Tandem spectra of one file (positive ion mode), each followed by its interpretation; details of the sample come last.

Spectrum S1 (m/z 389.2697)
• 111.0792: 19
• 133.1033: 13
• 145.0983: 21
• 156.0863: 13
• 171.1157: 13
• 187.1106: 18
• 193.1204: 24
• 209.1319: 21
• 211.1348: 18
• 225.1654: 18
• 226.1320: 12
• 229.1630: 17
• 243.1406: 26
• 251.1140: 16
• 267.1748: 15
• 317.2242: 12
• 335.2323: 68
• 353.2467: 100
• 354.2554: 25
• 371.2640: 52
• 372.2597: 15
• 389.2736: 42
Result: Composition C24H37O4+; not identified further. RT = 4.3 min

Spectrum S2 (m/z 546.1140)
• 274.0707: 1 = C14H12NO5+
• 303.0764: 2 = C18H11N2O3+
• 331.0703: 5 = C19H11N2O4+
• 349.0843: 2 = C24H13O3+ loss of C3H7N3O7
• 380.1020: 2 = C23H14N3O3+ loss of C4H6O7
• 408.0979: 3 = C24H14N3O4+ loss of C3H6O6
• 436.0926: 4 = C25H14N3O5+ loss of C2H6O5
• 438.0722: 4
• 449.0805: 2
• 464.0870: 4 = C26H14N3O6+ loss of CH6O4
• 465.0905: 2
• 467.0885: 2 = C26H15N2O7+ loss of CH5NO3
• 490.2952: 1
• 492.0825: 15 = C27H14N3O7+ loss of 3 H2O
• 493.0861: 5
• 510.0927: 29 = C27H16N3O8+ loss of 2 H2O
• 511.0950: 9
• 512.0953: 2
• 528.1037: 26 = C27H18N3O9+ loss of H2O
• 529.1080: 8
• 530.1022: 1
• 546.1147: 100 = C27H20N3O10+ (precursor)
Result: C27H20N3O10+; most likely C27H19N3O10 as [M+H]+. No structure assigned. RT = 4.3 min.
Candidates for C27H19N3O10 [M+H]+, with the chance of each: O=C(O)c1cc(N=C2C=C(Nc3ccc(O)c(C(=O)O)c3)C(=Nc3ccc(O)c(C(=O)O)c3)C=C2O)ccc1O (0.16) | not listed (0.84)

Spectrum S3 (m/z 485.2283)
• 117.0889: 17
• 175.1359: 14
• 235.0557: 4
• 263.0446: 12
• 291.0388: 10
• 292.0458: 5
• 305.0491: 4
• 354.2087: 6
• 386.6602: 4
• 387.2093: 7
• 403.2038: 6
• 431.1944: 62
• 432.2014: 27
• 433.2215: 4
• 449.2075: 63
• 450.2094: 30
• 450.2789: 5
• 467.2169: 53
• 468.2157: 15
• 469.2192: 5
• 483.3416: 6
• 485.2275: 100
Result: Losses from the precursor: H2O to 467.2169, 2 H2O to 449.2075, 3 H2O to 431.1944. RT = 4.4 min

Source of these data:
Species: Homo sapiens
MS platform: maXis
Study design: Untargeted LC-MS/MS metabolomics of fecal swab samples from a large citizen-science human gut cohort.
Material: feces
Extract: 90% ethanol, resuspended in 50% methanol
Clinical group: unhealthy (not otherwise specified)
Title: AmericanGut3K dataset
